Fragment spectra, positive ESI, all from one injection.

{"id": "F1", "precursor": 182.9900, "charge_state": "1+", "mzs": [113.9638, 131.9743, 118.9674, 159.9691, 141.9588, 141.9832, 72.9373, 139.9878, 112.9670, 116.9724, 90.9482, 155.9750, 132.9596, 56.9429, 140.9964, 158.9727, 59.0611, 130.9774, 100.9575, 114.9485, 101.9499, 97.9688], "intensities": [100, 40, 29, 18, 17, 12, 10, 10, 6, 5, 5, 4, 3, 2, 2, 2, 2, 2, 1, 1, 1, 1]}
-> Reads as inorganic or metal-containing ion. Estimated probability 0.80. Elutes at 17.4 min.

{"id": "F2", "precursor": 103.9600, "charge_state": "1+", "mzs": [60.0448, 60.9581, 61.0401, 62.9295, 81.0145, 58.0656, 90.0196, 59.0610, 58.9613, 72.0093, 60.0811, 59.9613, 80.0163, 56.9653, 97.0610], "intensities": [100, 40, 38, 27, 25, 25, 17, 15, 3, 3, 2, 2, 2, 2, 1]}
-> Unknown. Elutes at 17.6 min.

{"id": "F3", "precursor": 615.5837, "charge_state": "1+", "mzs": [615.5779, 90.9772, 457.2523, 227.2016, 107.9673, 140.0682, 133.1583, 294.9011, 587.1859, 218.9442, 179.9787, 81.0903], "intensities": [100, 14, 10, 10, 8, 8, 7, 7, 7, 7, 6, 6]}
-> Ion formula probably C38H76N2NaO2+. This ion alone may not settle the call. Elutes at 21.1 min.

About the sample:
Instrument: Q-Exactive plus
Study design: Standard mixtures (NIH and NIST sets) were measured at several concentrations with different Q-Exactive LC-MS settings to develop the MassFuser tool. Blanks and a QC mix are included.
Run type: standard
Material: NIH standard mixture
Method: MS1 resolution 17K, TOP4
Dose: concentration level 3
Project: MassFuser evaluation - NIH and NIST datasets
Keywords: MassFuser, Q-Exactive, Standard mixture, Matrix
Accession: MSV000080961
